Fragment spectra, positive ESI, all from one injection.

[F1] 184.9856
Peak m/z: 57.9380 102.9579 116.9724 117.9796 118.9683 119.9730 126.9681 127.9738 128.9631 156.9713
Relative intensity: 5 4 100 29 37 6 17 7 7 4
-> Likely inorganic or metal-containing ion. Estimated probability 0.80. It comes off at 10.2 min.

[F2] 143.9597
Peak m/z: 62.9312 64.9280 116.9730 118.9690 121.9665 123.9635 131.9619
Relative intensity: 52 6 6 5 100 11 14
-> Likely inorganic or metal-containing ion. Estimated probability 0.80. It comes off at 11.3 min.

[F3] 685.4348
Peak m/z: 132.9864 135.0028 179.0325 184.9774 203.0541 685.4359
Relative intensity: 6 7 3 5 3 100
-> Tentative composition C42H63NaO4P+. Another ion of the same compound would help confirm this. It comes off at 11.4 min.

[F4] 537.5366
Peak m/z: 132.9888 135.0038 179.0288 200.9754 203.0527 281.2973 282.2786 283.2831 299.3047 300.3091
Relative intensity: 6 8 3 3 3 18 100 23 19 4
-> Composition C34H69N2O2+; not identified further. A better scan would help confirm this. It comes off at 11.5 min.

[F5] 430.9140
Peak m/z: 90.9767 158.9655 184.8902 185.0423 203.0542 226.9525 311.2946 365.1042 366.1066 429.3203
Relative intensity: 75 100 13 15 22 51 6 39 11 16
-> Likely inorganic or metal-containing ion. Estimated probability 0.80. It comes off at 12.1 min.

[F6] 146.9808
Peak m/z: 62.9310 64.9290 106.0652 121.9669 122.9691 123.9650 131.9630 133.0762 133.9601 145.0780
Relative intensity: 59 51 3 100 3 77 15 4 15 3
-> Likely inorganic or metal-containing ion. Estimated probability 0.80. It comes off at 12.1 min.

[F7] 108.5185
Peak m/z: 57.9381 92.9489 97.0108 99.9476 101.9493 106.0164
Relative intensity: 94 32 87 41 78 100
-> Likely inorganic or metal-containing ion. A better scan would help confirm this. Estimated probability 0.76. It comes off at 12.2 min.

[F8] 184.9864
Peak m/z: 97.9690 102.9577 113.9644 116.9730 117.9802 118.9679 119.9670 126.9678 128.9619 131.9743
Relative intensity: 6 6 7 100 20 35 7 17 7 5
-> Likely inorganic or metal-containing ion. Estimated probability 0.80. It comes off at 12.2 min.

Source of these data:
Source given for the study: food metagenome
Acquired on: maXis
Preparation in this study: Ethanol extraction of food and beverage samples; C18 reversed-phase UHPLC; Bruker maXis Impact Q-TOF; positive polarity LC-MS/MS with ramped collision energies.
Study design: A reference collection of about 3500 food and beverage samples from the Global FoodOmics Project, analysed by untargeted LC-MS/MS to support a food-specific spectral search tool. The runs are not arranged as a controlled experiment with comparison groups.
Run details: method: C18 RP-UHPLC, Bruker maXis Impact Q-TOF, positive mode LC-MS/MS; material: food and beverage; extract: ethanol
Title: Global Foodomics dataset 3500
MassIVE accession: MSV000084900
